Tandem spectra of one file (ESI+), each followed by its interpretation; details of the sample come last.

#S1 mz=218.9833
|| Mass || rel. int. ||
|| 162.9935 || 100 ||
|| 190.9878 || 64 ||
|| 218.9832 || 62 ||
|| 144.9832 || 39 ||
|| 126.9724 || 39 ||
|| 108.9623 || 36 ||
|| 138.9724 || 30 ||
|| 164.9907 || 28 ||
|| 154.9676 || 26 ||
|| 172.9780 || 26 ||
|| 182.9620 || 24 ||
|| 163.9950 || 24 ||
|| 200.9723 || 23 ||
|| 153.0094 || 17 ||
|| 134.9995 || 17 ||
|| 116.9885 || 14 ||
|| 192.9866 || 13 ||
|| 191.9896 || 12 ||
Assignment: Reads as inorganic or metal-containing ion. (p = 0.80). Retention 0.5 min.

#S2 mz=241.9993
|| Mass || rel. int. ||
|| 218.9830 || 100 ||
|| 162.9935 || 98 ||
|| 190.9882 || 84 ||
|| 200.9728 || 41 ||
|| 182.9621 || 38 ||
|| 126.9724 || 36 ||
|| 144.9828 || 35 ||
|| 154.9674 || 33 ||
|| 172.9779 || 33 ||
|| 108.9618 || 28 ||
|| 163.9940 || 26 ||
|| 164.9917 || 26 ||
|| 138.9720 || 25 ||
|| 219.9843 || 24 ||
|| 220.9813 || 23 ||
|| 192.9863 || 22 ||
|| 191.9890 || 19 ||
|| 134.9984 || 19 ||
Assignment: Reads as inorganic or metal-containing ion. (p = 0.80). Retention 0.5 min.

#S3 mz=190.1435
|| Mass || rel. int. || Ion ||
|| 144.1377 || 100 || C8H18NO+ (loss of CH2O2) ||
|| 190.1438 || 90 || C9H20NO3+ precursor ||
|| 85.0649 || 22 || C5H9O+ ||
|| 84.0815 || 15 || C5H10N+ ||
|| 145.1413 || 9 ||  ||
|| 95.0488 || 3 ||  ||
Assignment: Ion C9H20NO3+, likely [M+H]+ of C9H19NO3; structure open. (p = 0.78). Retention 0.7 min.

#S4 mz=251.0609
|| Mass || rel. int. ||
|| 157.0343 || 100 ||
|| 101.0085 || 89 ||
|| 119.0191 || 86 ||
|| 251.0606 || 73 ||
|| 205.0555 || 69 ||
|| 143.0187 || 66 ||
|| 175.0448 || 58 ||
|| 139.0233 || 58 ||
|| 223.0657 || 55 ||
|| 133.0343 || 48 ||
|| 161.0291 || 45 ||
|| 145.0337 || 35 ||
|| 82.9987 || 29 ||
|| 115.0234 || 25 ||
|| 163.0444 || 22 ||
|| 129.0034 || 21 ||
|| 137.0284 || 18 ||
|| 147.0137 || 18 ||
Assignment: Neutral losses: CO to 223.0657, CH2O2 to 205.0555, C5H8O4 to 119.0191. Formula: undetermined. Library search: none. Retention 0.7 min.

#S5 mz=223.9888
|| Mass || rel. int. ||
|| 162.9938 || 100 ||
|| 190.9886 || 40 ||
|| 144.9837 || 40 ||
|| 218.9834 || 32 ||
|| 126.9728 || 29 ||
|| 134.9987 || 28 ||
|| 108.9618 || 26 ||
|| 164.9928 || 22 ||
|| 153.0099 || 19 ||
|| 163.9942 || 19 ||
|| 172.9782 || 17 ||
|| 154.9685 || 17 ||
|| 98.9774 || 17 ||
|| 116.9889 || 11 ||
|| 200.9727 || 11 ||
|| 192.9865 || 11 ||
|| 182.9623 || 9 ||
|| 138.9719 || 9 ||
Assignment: Reads as inorganic or metal-containing ion. (p = 0.80). Retention 0.8 min.

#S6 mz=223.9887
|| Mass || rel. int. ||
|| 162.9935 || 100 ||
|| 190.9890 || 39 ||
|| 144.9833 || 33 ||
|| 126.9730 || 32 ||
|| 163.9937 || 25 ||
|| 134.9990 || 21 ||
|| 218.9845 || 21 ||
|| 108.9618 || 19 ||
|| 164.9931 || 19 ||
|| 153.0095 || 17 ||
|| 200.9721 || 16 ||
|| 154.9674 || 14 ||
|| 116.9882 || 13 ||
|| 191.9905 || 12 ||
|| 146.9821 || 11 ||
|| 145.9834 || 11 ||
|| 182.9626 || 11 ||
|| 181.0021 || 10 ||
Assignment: Reads as inorganic or metal-containing ion. (p = 0.80). Retention 0.8 min.

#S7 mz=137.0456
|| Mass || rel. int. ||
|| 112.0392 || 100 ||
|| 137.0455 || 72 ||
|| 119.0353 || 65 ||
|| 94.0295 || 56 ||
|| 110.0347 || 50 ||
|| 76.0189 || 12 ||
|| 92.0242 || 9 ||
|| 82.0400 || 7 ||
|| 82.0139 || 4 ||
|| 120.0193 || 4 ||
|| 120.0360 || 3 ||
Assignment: Ion C5H5N4O+, likely [M+H]+ of C5H4N4O; structure open. Retention 0.9 min.

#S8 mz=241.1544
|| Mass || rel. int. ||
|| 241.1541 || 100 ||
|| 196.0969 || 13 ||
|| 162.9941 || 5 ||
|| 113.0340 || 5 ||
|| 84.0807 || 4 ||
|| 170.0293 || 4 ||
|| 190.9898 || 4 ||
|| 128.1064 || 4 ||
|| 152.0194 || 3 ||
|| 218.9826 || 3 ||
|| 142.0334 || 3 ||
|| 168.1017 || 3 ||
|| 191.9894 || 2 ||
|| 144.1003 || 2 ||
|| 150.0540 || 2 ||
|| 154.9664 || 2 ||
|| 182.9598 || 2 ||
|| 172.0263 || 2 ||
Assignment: Ion formula probably C12H21N2O3+. Retention 0.9 min.

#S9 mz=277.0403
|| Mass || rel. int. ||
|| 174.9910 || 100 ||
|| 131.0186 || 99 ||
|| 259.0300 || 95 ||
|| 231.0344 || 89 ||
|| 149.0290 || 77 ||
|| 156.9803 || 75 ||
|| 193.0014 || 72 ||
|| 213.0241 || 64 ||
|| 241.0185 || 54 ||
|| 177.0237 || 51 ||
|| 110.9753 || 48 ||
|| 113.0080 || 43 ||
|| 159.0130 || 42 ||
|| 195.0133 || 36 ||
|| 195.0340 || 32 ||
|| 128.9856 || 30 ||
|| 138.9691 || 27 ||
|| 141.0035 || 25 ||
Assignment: Neutral losses: H2O to 259.0300, 2 H2O to 241.0185, CH2O2 to 231.0344, CH2O2 + H2O to 213.0241. Formula: undetermined. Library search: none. Retention 1.0 min.

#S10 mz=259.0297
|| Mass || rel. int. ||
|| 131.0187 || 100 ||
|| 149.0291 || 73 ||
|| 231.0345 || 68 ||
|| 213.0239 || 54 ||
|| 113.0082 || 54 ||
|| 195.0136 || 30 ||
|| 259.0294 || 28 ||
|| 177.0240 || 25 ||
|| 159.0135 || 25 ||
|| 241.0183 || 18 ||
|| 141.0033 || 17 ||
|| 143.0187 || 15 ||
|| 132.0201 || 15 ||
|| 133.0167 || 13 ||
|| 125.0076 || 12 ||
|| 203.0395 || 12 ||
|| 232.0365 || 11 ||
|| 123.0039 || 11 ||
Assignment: Neutral losses: H2O to 241.0183, CO to 231.0345, CH2O2 to 213.0239, CH2O2 + H2O to 195.0136. Formula: undetermined. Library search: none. Retention 1.0 min.

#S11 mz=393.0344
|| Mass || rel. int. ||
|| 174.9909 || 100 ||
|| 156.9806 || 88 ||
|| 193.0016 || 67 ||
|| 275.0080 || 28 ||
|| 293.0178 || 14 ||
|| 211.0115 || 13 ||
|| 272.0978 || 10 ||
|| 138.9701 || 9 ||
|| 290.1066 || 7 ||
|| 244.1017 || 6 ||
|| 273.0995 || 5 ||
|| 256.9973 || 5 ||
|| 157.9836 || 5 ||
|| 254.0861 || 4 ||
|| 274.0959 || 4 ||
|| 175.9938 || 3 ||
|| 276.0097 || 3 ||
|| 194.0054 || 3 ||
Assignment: Formula candidates: C11H13N4O10S+, score 0.31. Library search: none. Retention 1.0 min.

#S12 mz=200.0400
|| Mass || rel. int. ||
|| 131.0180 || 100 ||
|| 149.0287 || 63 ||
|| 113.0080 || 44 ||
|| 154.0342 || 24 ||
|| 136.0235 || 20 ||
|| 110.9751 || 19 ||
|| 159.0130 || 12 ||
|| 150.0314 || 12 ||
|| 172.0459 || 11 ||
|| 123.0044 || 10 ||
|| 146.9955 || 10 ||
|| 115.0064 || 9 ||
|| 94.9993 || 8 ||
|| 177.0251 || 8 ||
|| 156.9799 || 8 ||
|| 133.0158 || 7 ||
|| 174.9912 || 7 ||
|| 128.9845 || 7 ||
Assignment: Neutral losses: CO to 172.0459, CH2O2 to 154.0342, CH2O2 + H2O to 136.0235. Formula: undetermined. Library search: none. Retention 1.0 min.

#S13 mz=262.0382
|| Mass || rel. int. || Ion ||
|| 136.0751 || 100 || C8H10NO+ ||
|| 91.0537 || 32 || C7H7+ ||
|| 119.0493 || 23 || C8H7O+ ||
|| 123.0430 || 16 || C7H7O2+ ||
|| 137.0799 || 12 ||  ||
|| 143.1172 || 11 ||  ||
|| 200.1265 || 9 ||  ||
|| 84.0807 || 9 || C5H10N+ ||
|| 216.0306 || 8 ||  ||
|| 95.0485 || 7 || C6H7O+ ||
|| 86.0948 || 7 ||  ||
|| 218.9842 || 7 ||  ||
|| 92.0577 || 6 ||  ||
|| 138.0874 || 6 ||  ||
|| 190.9890 || 5 ||  ||
|| 200.9752 || 5 ||  ||
|| 153.9812 || 5 || C2H4NO5S+ ||
|| 148.0597 || 5 || C5H10NO4+ ||
Assignment: Ion C9H12NO6S+, likely [M+H]+ of C9H11NO6S; structure open. A better scan would help confirm this. (p = 0.82). Retention 1.2 min.
Ranked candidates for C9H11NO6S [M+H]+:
tyrosine O-sulfate, NC(Cc1ccc(OS(=O)(=O)O)cc1)C(=O)O, p=0.32
N-sulfotyrosine, O=C(O)C(Cc1ccc(O)cc1)NS(=O)(=O)O, p=0.11
not listed, p=0.57

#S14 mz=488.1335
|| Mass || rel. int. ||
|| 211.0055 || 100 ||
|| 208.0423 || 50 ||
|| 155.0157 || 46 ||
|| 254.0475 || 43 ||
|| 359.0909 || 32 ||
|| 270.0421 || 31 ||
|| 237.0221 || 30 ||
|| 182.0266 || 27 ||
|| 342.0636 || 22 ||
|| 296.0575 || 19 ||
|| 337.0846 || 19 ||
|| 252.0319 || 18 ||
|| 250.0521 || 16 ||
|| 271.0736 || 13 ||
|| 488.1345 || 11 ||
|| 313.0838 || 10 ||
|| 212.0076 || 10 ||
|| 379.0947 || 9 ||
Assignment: Neutral losses: C5H7NO3 to 359.0909. Formula candidates: C19H26N3O10S+, score 0.19. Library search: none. Retention 3.3 min.

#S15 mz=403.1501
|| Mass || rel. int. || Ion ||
|| 252.1016 || 100 || C16H14NO2+ ||
|| 298.1083 || 27 || C17H16NO4+ ||
|| 235.0745 || 26 || C16H11O2+ ||
|| 281.0805 || 22 || C17H13O4+ ||
|| 253.1055 || 17 ||  ||
|| 239.0694 || 17 || C15H11O3+ ||
|| 294.1110 || 16 || C18H16NO3+ ||
|| 297.1226 || 9 || C17H17N2O3+ ||
|| 236.0787 || 5 ||  ||
|| 280.0980 || 5 ||  ||
|| 207.0789 || 4 ||  ||
|| 340.1175 || 4 || C19H18NO5+ (loss of CH5NO2) ||
|| 282.0869 || 4 ||  ||
|| 299.1096 || 4 ||  ||
|| 237.0854 || 4 ||  ||
|| 254.1138 || 3 ||  ||
|| 109.1023 || 3 ||  ||
Assignment: Ion formula probably C20H23N2O7+. (p = 0.69). Retention 3.7 min.
Ranked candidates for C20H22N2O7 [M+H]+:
CC(=O)NC(Cc1ccc(O)c(-c2cc(CC(N)C(=O)O)ccc2O)c1)C(=O)O (in silico), p=0.12
not listed, p=0.88

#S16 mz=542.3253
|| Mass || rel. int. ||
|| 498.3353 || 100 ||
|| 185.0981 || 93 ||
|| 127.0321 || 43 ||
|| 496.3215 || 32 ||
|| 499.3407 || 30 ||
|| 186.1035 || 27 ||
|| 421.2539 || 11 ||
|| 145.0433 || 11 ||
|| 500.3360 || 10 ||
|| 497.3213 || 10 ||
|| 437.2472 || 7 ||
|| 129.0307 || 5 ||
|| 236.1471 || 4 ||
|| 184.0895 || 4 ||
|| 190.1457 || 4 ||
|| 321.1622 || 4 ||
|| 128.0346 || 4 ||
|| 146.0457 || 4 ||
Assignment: Neutral losses: CO2 to 498.3353. Formula candidates: C27H48N3O6S+, score 0.27. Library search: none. Retention 4.6 min.

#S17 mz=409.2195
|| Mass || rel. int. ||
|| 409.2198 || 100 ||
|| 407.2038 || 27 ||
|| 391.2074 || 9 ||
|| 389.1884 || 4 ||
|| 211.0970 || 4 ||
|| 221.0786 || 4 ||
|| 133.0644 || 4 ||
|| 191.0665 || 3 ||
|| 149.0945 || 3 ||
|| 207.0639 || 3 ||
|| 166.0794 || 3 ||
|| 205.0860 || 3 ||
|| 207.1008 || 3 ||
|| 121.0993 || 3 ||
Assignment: Ion formula probably C20H34NaO7+. Retention 4.6 min.

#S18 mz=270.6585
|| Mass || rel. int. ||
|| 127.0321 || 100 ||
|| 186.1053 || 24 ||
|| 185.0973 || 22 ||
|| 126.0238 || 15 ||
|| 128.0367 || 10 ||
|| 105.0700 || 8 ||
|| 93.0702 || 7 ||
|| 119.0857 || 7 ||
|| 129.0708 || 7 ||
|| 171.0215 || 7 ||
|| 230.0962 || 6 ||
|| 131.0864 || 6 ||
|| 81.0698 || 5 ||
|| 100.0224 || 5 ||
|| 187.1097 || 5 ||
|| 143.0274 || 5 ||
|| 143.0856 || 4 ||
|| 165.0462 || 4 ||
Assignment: Formula: undetermined. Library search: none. Retention 4.6 min.

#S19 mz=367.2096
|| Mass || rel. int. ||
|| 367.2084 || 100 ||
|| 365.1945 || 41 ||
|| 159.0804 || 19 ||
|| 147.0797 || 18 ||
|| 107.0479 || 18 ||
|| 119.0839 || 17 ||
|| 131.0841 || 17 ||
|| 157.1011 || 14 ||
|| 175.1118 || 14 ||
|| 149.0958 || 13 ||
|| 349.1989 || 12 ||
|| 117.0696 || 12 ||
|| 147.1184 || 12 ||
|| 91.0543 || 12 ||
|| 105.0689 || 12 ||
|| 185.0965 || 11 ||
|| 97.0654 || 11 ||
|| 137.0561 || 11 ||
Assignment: Neutral losses: H2O to 349.1989. Fragments with one fitting formula: 157.1011 C12H13+, 149.0958 C10H13O+, 117.0696 C9H9+, 91.0543 C7H7+. Formula: undetermined. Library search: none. Retention 4.7 min.

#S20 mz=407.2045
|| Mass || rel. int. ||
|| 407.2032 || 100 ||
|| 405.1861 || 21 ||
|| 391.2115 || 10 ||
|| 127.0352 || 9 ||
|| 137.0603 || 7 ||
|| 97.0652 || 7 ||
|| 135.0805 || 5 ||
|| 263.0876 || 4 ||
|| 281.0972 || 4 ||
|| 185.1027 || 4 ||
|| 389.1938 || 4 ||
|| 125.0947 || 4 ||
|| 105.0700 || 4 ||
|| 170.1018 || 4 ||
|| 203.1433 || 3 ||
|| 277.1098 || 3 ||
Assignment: Ion formula probably C20H32NaO7+. A better scan would help confirm this. Retention 4.8 min.

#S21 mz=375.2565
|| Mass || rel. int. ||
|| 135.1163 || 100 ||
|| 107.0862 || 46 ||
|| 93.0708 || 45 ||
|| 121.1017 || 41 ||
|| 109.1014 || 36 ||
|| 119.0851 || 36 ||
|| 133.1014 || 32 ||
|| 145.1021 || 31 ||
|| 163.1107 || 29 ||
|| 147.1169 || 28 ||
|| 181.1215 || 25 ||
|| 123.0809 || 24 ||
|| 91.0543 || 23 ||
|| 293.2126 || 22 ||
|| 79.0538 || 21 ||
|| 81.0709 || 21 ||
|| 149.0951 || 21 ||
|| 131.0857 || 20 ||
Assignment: Fragments with one fitting formula: 147.1169 C11H15+, 135.1163 C10H15+, 133.1014 C10H13+, 131.0857 C10H11+, 123.0809 C8H11O+, 121.1017 C9H13+, 119.0851 C9H11+, 109.1014 C8H13+, 91.0543 C7H7+, 79.0538 C6H7+. Formula: undetermined. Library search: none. Retention 4.8 min.

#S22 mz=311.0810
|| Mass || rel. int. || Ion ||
|| 156.0766 || 100 || C6H10N3O2+ (piece *Nc1cc(OC)nc(OC)n1) ||
|| 108.0444 || 40 || C6H6NO+ ||
|| 156.0110 || 32 || C6H6NO2S+ (piece *S(=O)(=O)c1ccc(N)cc1) ||
|| 92.0498 || 15 || C6H6N+ (piece *c1ccc(N)cc1) ||
|| 311.0807 || 14 || C12H15N4O4S+ precursor ||
|| 154.0606 || 12 || C6H8N3O2+ (piece *Nc1cc(OC)nc(OC)n1) ||
|| 245.1025 || 11 || C12H13N4O2+ (loss of H2O2S) ||
|| 218.0241 || 9 ||  ||
|| 173.0576 || 8 ||  ||
|| 155.0681 || 6 ||  ||
|| 157.0783 || 6 ||  ||
|| 141.0534 || 4 ||  ||
|| 127.0495 || 3 ||  ||
|| 230.0784 || 3 ||  ||
Assignment: [M+H]+ of C12H14N4O4S, probably Sulfadimethoxine, COc1cc(NS(=O)(=O)c2ccc(N)cc2)nc(OC)n1. Likely class: Benzene and substituted derivatives. (p = 0.78). Retention 4.9 min.
Ranked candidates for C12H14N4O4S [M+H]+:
Sulfadimethoxine, COc1cc(NS(=O)(=O)c2ccc(N)cc2)nc(OC)n1, p=0.78
sulphamoprine, COc1cc(OC)nc(NS(=O)(=O)c2ccc(N)cc2)n1, p=0.09
Sulfadoxine, COc1ncnc(NS(=O)(=O)c2ccc(N)cc2)c1OC, p=0.05
not listed, p=0.08

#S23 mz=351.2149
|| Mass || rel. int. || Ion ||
|| 351.2144 || 100 || C20H31O5+ precursor ||
|| 349.1987 || 54 ||  ||
|| 151.1117 || 32 || C10H15O+ ||
|| 105.0690 || 28 || C8H9+ ||
|| 119.0856 || 25 || C9H11+ ||
|| 129.0690 || 23 || C10H9+ ||
|| 147.0801 || 22 || C10H11O+ ||
|| 121.0640 || 22 || C8H9O+ ||
|| 133.1004 || 21 || C10H13+ ||
|| 131.0855 || 21 || C10H11+ ||
|| 143.0846 || 19 || C11H11+ ||
|| 91.0551 || 19 || C7H7+ ||
|| 333.2020 || 18 ||  ||
|| 157.1009 || 16 || C12H13+ ||
|| 107.0483 || 16 || C7H7O+ ||
|| 145.1018 || 15 || C11H13+ ||
|| 173.0952 || 14 || C12H13O+ ||
|| 117.0709 || 13 ||  ||
Assignment: Ion formula probably C20H31O5+. A better scan would help confirm this. (p = 0.77). Retention 4.9 min.

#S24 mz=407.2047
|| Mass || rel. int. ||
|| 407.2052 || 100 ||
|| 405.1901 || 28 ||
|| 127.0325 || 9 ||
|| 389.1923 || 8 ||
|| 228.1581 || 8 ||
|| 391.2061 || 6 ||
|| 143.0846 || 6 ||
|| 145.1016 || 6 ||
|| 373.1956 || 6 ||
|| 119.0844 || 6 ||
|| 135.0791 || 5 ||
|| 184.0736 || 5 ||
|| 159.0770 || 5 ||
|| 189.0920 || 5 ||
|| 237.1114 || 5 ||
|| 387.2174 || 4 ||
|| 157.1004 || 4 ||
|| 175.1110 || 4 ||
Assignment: Fragments with one fitting formula: 157.1004 C12H13+, 145.1016 C11H13+. Formula: undetermined. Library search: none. Retention 4.9 min.

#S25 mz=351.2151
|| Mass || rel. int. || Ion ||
|| 351.2144 || 100 || C20H31O5+ precursor ||
|| 349.1981 || 40 ||  ||
|| 105.0705 || 24 || C8H9+ ||
|| 119.0851 || 22 || C9H11+ ||
|| 145.1011 || 22 || C11H13+ ||
|| 121.0638 || 21 || C8H9O+ ||
|| 91.0537 || 17 || C7H7+ ||
|| 143.0858 || 16 || C11H11+ ||
|| 81.0700 || 16 || C6H9+ ||
|| 131.0852 || 15 || C10H11+ ||
|| 129.0691 || 14 || C10H9+ ||
|| 133.0654 || 14 || C9H9O+ ||
|| 161.0964 || 14 || C11H13O+ ||
|| 155.0846 || 13 || C12H11+ ||
|| 149.0960 || 13 || C10H13O+ ||
|| 93.0684 || 12 ||  ||
|| 109.0647 || 12 || C7H9O+ ||
|| 147.0814 || 12 ||  ||
Assignment: Ion formula probably C20H31O5+. (p = 0.78). Retention 4.9 min.

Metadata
Species: Macrocystis
Mass spectrometer: maXis
Preparation in this study: 50% methanol/water extracts of dried seaweed; LC-MS/MS on a Bruker maXis qTOF.
Extract: 50% methanol/water
Material: seaweed thallus
Study: Macroalgae samples from Kona, HI
Keywords: seaweed, macroalgae
